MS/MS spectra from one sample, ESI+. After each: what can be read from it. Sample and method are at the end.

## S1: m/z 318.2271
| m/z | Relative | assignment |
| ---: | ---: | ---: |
| 69.071 | 85 | C5H9+ |
| 81.071 | 107 | C6H9+ |
| 83.086 | 82 | C6H11+ |
| 93.070 | 53 | C7H9+ |
| 95.086 | 111 | C7H11+ |
| 107.086 | 55 | C8H11+ |
| 109.101 | 91 | C8H13+ |
| 111.044 | 133 | C6H7O2+ |
| 111.081 | 58 | C7H11O+ |
| 115.076 | 525 | C6H11O2+ |
| 121.102 | 67 | C9H13+ |
| 123.080 | 56 | C8H11O+ |
| 123.117 | 113 | C9H15+ |
| 129.055 | 72 | C6H9O3+ |
| 141.128 | 94 | C9H17O+ |
| 143.070 | 69 | C7H11O3+ |
| 159.117 | 52 | C12H15+ |
| 161.081 | 84 | C7H13O4+ |
| 163.148 | 139 | C12H19+ |
| 173.132 | 76 | C13H17+ |
| 181.159 | 95 | C12H21O+ |
| 217.117 | 652 |  |
| 223.169 | 86 | C14H23O2+ (loss of C2H9NO3) |
| 241.180 | 144 | C14H25O3+ (loss of C2H7NO2) |
| 251.164 | 223 | C15H23O3+ (loss of CH9NO2) |
| 269.175 | 625 | C15H25O4+ (loss of CH7NO) |
| 272.173 | 77 |  |
| 277.141 | 999 |  |
| 277.178 | 110 |  |
| 283.171 | 55 |  |
| 283.189 | 210 |  |
| 287.186 | 92 | C15H27O5+ (loss of CH5N) |
| 300.167 | 109 |  |
| 300.198 | 50 |  |
| 301.181 | 80 |  |
| 301.703 | 52 |  |
Call: C16H32NO5+; most likely C16H28O5 as [M+NH4]+. No structure assigned. This scan alone may not settle the call. Retention time: 540 s.
Ranked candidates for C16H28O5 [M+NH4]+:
- dimethyl 3-oxotetradecanedioate, COC(=O)CCCCCCCCCCC(=O)CC(=O)OC, p=0.29
- something else, p=0.71

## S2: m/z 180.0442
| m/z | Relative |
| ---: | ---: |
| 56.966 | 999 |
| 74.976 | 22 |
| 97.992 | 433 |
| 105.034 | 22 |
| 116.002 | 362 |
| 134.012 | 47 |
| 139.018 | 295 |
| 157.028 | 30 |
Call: Reads as calcium adduct ion (CaC6H10N3O+). Retention time: 542 s.

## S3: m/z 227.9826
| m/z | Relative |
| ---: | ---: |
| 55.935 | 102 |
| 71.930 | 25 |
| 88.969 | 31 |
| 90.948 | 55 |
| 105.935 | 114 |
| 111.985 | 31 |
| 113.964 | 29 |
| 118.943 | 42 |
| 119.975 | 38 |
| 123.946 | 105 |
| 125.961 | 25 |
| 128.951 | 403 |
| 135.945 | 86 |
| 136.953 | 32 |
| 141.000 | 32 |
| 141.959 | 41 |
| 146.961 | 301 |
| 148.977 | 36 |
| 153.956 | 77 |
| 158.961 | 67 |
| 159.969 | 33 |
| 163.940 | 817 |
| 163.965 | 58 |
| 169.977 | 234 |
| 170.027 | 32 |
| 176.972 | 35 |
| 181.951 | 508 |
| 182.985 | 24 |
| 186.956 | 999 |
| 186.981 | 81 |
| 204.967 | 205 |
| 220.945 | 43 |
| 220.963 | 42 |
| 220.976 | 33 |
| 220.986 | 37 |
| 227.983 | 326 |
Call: Reads as inorganic or metal-containing ion. Retention time: 544 s.

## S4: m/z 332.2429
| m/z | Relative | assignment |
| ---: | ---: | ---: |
| 67.055 | 191 | C5H7+ |
| 69.071 | 150 | C5H9+ |
| 81.070 | 279 | C6H9+ |
| 95.086 | 393 | C7H11+ |
| 105.070 | 113 | C8H9+ |
| 107.086 | 208 | C8H11+ |
| 109.102 | 311 | C8H13+ |
| 113.060 | 117 | C6H9O2+ |
| 119.086 | 110 | C9H11+ |
| 121.101 | 133 | C9H13+ |
| 123.117 | 124 | C9H15+ |
| 133.101 | 114 | C10H13+ |
| 135.117 | 288 | C10H15+ |
| 137.096 | 119 | C9H13O+ |
| 143.107 | 163 | C8H15O2+ |
| 145.065 | 97 | C10H9O+ |
| 153.055 | 103 | C8H9O3+ |
| 191.180 | 115 | C14H23+ |
| 199.096 | 128 |  |
| 201.163 | 426 | C15H21+ |
| 219.174 | 304 | C15H23O+ |
| 237.185 | 408 | C15H25O2+ (loss of C2H9NO3) |
| 247.168 | 157 |  |
| 251.200 | 999 | C16H27O2+ (loss of CH7NO3) |
| 253.216 | 130 | C16H29O2+ (loss of CH5NO3) |
| 255.195 | 115 | C15H27O3+ (loss of C2H7NO2) |
| 265.180 | 212 | C16H25O3+ (loss of CH9NO2) |
| 283.190 | 355 | C16H27O4+ (loss of CH7NO) |
| 291.156 | 612 |  |
| 297.149 | 135 |  |
| 297.207 | 341 | C17H29O4+ (loss of H2O + NH3) |
| 301.163 | 137 |  |
| 301.684 | 180 |  |
| 314.181 | 144 |  |
| 314.212 | 182 |  |
| 315.215 | 150 |  |
Call: Tentative composition C17H34NO5+. Retention time: 544 s.

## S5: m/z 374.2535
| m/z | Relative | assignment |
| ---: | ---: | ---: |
| 69.071 | 73 | C5H9+ |
| 74.097 | 58 |  |
| 79.055 | 80 | C6H7+ |
| 81.071 | 111 | C6H9+ |
| 85.065 | 61 | C5H9O+ |
| 93.070 | 85 | C7H9+ |
| 95.086 | 55 | C7H11+ |
| 97.102 | 85 | C7H13+ |
| 99.081 | 65 | C6H11O+ |
| 107.086 | 57 | C8H11+ |
| 109.101 | 71 | C8H13+ |
| 113.060 | 139 | C6H9O2+ |
| 121.101 | 59 | C9H13+ |
| 125.097 | 74 | C8H13O+ |
| 147.081 | 57 | C10H11O+ |
| 147.117 | 67 | C11H15+ |
| 203.128 | 92 | C10H19O4+ |
| 216.889 | 726 |  |
| 229.160 | 80 | C16H21O+ |
| 247.169 | 448 | C16H23O2+ |
| 261.185 | 112 | C17H25O2+ |
| 265.180 | 329 | C16H25O3+ |
| 275.164 | 955 | C17H23O3+ (loss of C2H13NO3) |
| 275.200 | 60 | C18H27O2+ (loss of CH9NO4) |
| 279.195 | 295 | C17H27O3+ (loss of C2H9NO3) |
| 293.175 | 999 | C17H25O4+ (loss of C2H11NO2) |
| 307.190 | 724 | C18H27O4+ (loss of CH9NO2) |
| 325.200 | 235 | C18H29O5+ (loss of CH7NO) |
| 333.168 | 319 |  |
| 333.203 | 74 |  |
| 338.204 | 87 |  |
| 339.196 | 63 |  |
| 339.217 | 140 | C19H31O5+ (loss of H2O + NH3) |
| 356.225 | 90 |  |
| 356.293 | 88 |  |
| 357.228 | 78 | C19H33O6+ (loss of NH3) |
Call: C19H36NO6+; most likely C19H32O6 as [M+NH4]+. No structure assigned. This scan alone may not settle the call. Retention time: 548 s.

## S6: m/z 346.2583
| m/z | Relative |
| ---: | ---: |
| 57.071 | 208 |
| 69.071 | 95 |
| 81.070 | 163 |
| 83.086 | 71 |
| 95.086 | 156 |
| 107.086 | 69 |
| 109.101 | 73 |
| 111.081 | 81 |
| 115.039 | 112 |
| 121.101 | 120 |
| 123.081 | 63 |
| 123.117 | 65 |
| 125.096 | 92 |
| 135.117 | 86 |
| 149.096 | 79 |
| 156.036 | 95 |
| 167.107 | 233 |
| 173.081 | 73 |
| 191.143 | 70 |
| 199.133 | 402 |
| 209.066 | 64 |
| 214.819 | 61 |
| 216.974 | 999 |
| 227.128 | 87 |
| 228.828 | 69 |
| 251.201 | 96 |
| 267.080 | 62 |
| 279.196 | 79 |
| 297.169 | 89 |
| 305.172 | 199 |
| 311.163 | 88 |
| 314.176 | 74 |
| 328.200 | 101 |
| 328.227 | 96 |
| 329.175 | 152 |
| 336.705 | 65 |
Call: Tentative composition C18H36NO5+. Retention time: 550 s.

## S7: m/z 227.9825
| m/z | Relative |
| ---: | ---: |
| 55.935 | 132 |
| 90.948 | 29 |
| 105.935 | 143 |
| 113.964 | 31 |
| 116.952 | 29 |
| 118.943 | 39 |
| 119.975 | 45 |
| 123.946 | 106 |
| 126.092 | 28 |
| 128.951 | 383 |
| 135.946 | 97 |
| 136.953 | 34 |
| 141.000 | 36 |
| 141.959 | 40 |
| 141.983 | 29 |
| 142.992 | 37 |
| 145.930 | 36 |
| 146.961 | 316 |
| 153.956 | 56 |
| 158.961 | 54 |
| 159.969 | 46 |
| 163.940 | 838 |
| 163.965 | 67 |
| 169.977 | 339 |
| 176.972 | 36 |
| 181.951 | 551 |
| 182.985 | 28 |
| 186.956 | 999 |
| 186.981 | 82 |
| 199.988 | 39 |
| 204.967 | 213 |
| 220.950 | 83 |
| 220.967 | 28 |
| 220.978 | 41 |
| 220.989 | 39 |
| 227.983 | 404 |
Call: Reads as inorganic or metal-containing ion. Retention time: 554 s.

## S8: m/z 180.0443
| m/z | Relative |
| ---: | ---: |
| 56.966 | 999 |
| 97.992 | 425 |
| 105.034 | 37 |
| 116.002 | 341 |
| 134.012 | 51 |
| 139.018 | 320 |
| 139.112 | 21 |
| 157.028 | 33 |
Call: Reads as calcium adduct ion (CaC6H10N3O+). Retention time: 557 s.

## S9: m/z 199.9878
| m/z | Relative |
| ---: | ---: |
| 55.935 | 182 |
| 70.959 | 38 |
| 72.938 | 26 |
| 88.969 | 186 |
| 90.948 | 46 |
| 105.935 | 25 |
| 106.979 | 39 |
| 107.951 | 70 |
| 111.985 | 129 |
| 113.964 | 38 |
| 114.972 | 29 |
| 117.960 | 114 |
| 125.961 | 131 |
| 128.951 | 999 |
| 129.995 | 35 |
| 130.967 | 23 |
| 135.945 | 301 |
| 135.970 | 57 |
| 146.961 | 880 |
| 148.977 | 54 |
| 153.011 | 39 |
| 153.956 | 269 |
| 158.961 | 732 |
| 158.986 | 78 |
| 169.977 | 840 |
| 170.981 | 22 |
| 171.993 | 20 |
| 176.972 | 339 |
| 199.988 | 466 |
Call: Reads as inorganic or metal-containing ion. Retention time: 559 s.

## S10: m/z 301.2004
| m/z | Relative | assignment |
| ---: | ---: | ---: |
| 69.071 | 32 |  |
| 81.070 | 61 | C6H9+ |
| 83.050 | 33 |  |
| 93.070 | 42 | C7H9+ |
| 95.086 | 118 | C7H11+ |
| 97.065 | 38 |  |
| 107.086 | 82 | C8H11+ |
| 109.102 | 60 | C8H13+ |
| 113.060 | 53 | C6H9O2+ |
| 115.039 | 36 |  |
| 119.086 | 30 |  |
| 121.101 | 57 | C9H13+ |
| 123.117 | 46 | C9H15+ |
| 125.060 | 50 | C7H9O2+ |
| 131.086 | 30 |  |
| 133.101 | 38 |  |
| 139.075 | 32 |  |
| 149.132 | 57 | C11H17+ |
| 167.143 | 379 | C11H19O+ |
| 173.132 | 74 | C13H17+ |
| 181.158 | 46 | C12H21O+ |
| 183.117 | 34 |  |
| 191.143 | 56 | C13H19O+ |
| 201.127 | 82 | C14H17O+ |
| 209.153 | 89 | C13H21O2+ (loss of C3H8O3) |
| 215.164 | 37 |  |
| 216.133 | 202 |  |
| 219.138 | 100 | C14H19O2+ (loss of C2H10O3) |
| 237.148 | 281 | C14H21O3+ (loss of C2H8O2) |
| 241.122 | 34 |  |
| 241.158 | 46 |  |
| 241.180 | 48 | C14H25O3+ (loss of C2H4O2) |
| 255.159 | 999 | C14H23O4+ (loss of C2H6O) |
| 269.175 | 101 | C15H25O4+ (loss of CH4O) |
| 283.170 | 63 |  |
| 283.246 | 43 |  |
Call: C16H29O5+; most likely C16H28O5 as [M+H]+. No structure assigned. Retention time: 559 s.

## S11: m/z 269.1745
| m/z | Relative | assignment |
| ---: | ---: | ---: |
| 57.071 | 133 | C4H9+ |
| 69.071 | 134 | C5H9+ |
| 71.050 | 147 | C4H7O+ |
| 81.070 | 281 | C6H9+ |
| 93.070 | 159 | C7H9+ |
| 95.086 | 468 | C7H11+ |
| 97.065 | 144 | C6H9O+ |
| 107.086 | 316 | C8H11+ |
| 109.102 | 245 | C8H13+ |
| 111.081 | 117 | C7H11O+ |
| 121.101 | 254 | C9H13+ |
| 123.117 | 186 | C9H15+ |
| 125.096 | 169 | C8H13O+ |
| 135.081 | 124 | C9H11O+ |
| 135.117 | 220 | C10H15+ |
| 145.101 | 120 | C11H13+ |
| 147.117 | 209 | C11H15+ |
| 149.132 | 216 | C11H17+ |
| 159.117 | 120 | C12H15+ |
| 167.143 | 428 | C11H19O+ |
| 173.133 | 159 | C13H17+ (loss of C2H8O4) |
| 191.143 | 220 | C13H19O+ (loss of C2H6O3) |
| 195.138 | 213 | C12H19O2+ (loss of C3H6O2) |
| 209.153 | 253 | C13H21O2+ (loss of C2H4O2) |
| 215.179 | 192 |  |
| 216.096 | 912 |  |
| 219.138 | 149 | C14H19O2+ (loss of CH6O2) |
| 233.153 | 118 | C15H21O2+ (loss of 2 H2O) |
| 233.190 | 193 |  |
| 237.149 | 431 | C14H21O3+ (loss of CH4O) |
| 241.158 | 136 |  |
| 251.143 | 124 |  |
| 251.164 | 159 | C15H23O3+ (loss of H2O) |
| 251.200 | 999 |  |
| 255.159 | 603 | C14H23O4+ (loss of CH2) |
| 269.174 | 282 | C15H25O4+ (precursor) |
Call: Composition C15H25O4+; not identified further. Retention time: 560 s.

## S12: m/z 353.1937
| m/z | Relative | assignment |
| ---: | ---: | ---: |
| 67.055 | 42 | C5H7+ |
| 69.070 | 50 | C5H9+ |
| 81.070 | 63 | C6H9+ |
| 83.086 | 37 | C6H11+ |
| 93.070 | 45 | C7H9+ |
| 95.086 | 83 | C7H11+ |
| 107.086 | 40 | C8H11+ |
| 109.101 | 62 | C8H13+ |
| 113.060 | 30 | C6H9O2+ |
| 119.086 | 28 | C9H11+ |
| 121.065 | 28 | C8H9O+ |
| 121.101 | 43 | C9H13+ |
| 123.080 | 55 | C8H11O+ |
| 123.117 | 43 | C9H15+ |
| 125.060 | 38 | C7H9O2+ |
| 133.101 | 50 | C10H13+ |
| 135.117 | 35 | C10H15+ |
| 137.096 | 33 | C9H13O+ |
| 145.101 | 33 | C11H13+ |
| 163.075 | 33 | C10H11O2+ |
| 163.111 | 32 | C11H15O+ |
| 177.091 | 30 | C11H13O2+ |
| 215.773 | 322 |  |
| 219.138 | 31 | C14H19O2+ |
| 233.081 | 43 |  |
| 261.149 | 45 | C16H21O3+ (loss of CH9NaO3) |
| 261.185 | 59 | C17H25O2+ (loss of H5NaO4) |
| 275.164 | 33 | C17H23O3+ (loss of H7NaO3) |
| 293.210 | 49 |  |
| 301.704 | 29 |  |
| 303.195 | 136 |  |
| 317.210 | 30 |  |
| 321.169 | 65 |  |
| 321.206 | 36 |  |
| 335.220 | 77 |  |
| 353.193 | 999 | C17H30NaO6+ (precursor) |
Call: Composition C17H30NaO6+; not identified further. Another ion of the same compound would help confirm this. Retention time: 561 s.

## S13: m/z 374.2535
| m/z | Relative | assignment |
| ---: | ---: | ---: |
| 57.071 | 93 | C4H9+ |
| 69.071 | 144 | C5H9+ |
| 83.086 | 149 | C6H11+ |
| 91.055 | 106 | C7H7+ |
| 95.086 | 270 | C7H11+ |
| 97.065 | 103 | C6H9O+ |
| 97.102 | 118 | C7H13+ |
| 107.086 | 164 | C8H11+ |
| 109.102 | 175 | C8H13+ |
| 119.086 | 134 | C9H11+ |
| 121.101 | 107 | C9H13+ |
| 123.081 | 144 | C8H11O+ |
| 125.096 | 131 | C8H13O+ |
| 141.091 | 97 | C8H13O2+ |
| 147.118 | 106 | C11H15+ |
| 149.096 | 103 | C10H13O+ |
| 151.112 | 132 | C10H15O+ |
| 155.107 | 95 | C9H15O2+ |
| 165.091 | 228 | C10H13O2+ |
| 165.127 | 152 | C11H17O+ |
| 222.135 | 91 |  |
| 247.169 | 130 | C16H23O2+ |
| 261.186 | 95 | C17H25O2+ |
| 265.179 | 475 | C16H25O3+ |
| 275.164 | 254 | C17H23O3+ (loss of C2H13NO3) |
| 282.092 | 280 |  |
| 289.181 | 95 | C18H25O3+ (loss of CH11NO3) |
| 293.174 | 999 |  |
| 293.211 | 300 | C18H29O3+ (loss of CH7NO3) |
| 307.190 | 511 |  |
| 314.106 | 107 |  |
| 325.201 | 208 | C18H29O5+ (loss of CH7NO) |
| 333.166 | 369 |  |
| 333.203 | 122 |  |
| 339.217 | 124 | C19H31O5+ (loss of H2O + NH3) |
| 357.206 | 95 |  |
Call: C19H36NO6+; most likely C19H32O6 as [M+NH4]+. No structure assigned. Retention time: 562 s.

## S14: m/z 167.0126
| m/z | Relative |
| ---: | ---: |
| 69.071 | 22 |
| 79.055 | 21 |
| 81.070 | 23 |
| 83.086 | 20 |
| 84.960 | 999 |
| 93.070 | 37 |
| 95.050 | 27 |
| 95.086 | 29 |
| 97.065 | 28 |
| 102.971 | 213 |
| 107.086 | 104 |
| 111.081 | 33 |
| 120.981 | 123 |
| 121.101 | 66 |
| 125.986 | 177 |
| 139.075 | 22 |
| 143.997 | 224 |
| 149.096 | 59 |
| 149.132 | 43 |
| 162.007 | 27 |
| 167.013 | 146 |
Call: Reads as inorganic or metal-containing ion. Retention time: 562 s.

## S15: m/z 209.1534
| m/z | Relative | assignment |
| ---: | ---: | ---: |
| 57.071 | 37 | C4H9+ |
| 67.055 | 20 | C5H7+ |
| 69.071 | 42 | C5H9+ |
| 81.070 | 43 | C6H9+ |
| 83.050 | 23 | C5H7O+ |
| 84.960 | 49 |  |
| 93.070 | 44 | C7H9+ |
| 95.086 | 84 | C7H11+ |
| 99.044 | 30 | C5H7O2+ |
| 107.086 | 53 | C8H11+ |
| 109.101 | 57 | C8H13+ |
| 111.044 | 19 | C6H7O2+ (loss of C7H14) |
| 111.117 | 32 | C8H15+ (loss of C5H6O2) |
| 117.960 | 92 |  |
| 121.101 | 57 | C9H13+ (loss of C4H8O2) |
| 123.117 | 23 | C9H15+ (loss of C4H6O2) |
| 127.123 | 33 |  |
| 133.101 | 19 | C10H13+ (loss of C3H8O2) |
| 135.081 | 38 | C9H11O+ (loss of C4H10O) |
| 135.117 | 50 | C10H15+ (loss of C3H6O2) |
| 135.970 | 52 |  |
| 139.039 | 38 |  |
| 149.096 | 43 | C10H13O+ (loss of C3H8O) |
| 149.132 | 65 | C11H17+ (loss of C2H4O2) |
| 153.055 | 22 |  |
| 153.091 | 27 | C9H13O2+ (loss of C4H8) |
| 158.986 | 62 |  |
| 163.112 | 26 | C11H15O+ (loss of C2H6O) |
| 163.148 | 52 | C12H19+ (loss of CH2O2) |
| 173.132 | 28 | C13H17+ (loss of 2 H2O) |
| 177.055 | 26 |  |
| 177.091 | 24 |  |
| 185.997 | 20 |  |
| 191.106 | 29 |  |
| 191.143 | 55 | C13H19O+ (loss of H2O) |
| 209.153 | 999 | C13H21O2+ (precursor) |
Call: Composition C13H21O2+; not identified further. Retention time: 566 s.
Ranked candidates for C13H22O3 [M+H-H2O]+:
- 2-(6-hydroxy-6-methyloctyl)-2H-furan-5-one, CCC(C)(O)CCCCCC1C=CC(=O)O1, p=0.07
- CC(C)(O)CCCCCCC1C=CC(=O)O1 (in silico), p=0.05
- something else, p=0.88

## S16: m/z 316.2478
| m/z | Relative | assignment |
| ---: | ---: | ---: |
| 57.071 | 109 | C4H9+ |
| 67.055 | 87 | C5H7+ |
| 69.071 | 99 | C5H9+ |
| 81.070 | 250 | C6H9+ |
| 83.086 | 72 | C6H11+ |
| 85.065 | 243 | C5H9O+ |
| 93.070 | 86 | C7H9+ |
| 95.086 | 156 | C7H11+ |
| 96.089 | 65 |  |
| 99.081 | 94 | C6H11O+ |
| 107.086 | 76 | C8H11+ |
| 109.101 | 151 | C8H13+ |
| 111.044 | 65 | C6H7O2+ |
| 121.101 | 187 | C9H13+ |
| 123.117 | 106 | C9H15+ |
| 133.101 | 69 | C10H13+ |
| 135.117 | 127 | C10H15+ |
| 137.132 | 231 | C10H17+ |
| 147.065 | 66 | C6H11O4+ |
| 147.117 | 136 | C11H15+ |
| 161.081 | 78 | C7H13O4+ |
| 161.132 | 66 | C12H17+ |
| 165.127 | 292 | C11H17O+ |
| 203.179 | 456 | C15H23+ |
| 205.195 | 88 | C15H25+ |
| 215.974 | 999 |  |
| 221.189 | 92 | C15H25O+ (loss of C2H9NO3) |
| 231.174 | 64 | C16H23O+ (loss of CH11NO3) |
| 249.185 | 252 | C16H25O2+ (loss of CH9NO2) |
| 257.175 | 63 | C14H25O4+ (loss of C3H9N) |
| 266.219 | 117 |  |
| 267.195 | 987 | C16H27O3+ (loss of CH7NO) |
| 270.148 | 66 |  |
| 275.162 | 232 |  |
| 281.211 | 140 | C17H29O3+ (loss of H2O + NH3) |
| 299.221 | 149 | C17H31O4+ (loss of NH3) |
Call: C17H34NO4+; most likely C17H30O4 as [M+NH4]+. No structure assigned. Retention time: 567 s.

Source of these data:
Source given for the study: environmental samples
Sample metadata: material: algae extract 45% in marine DOM; extract: PPL solid-phase extraction; method: laboratory 8
Dataset: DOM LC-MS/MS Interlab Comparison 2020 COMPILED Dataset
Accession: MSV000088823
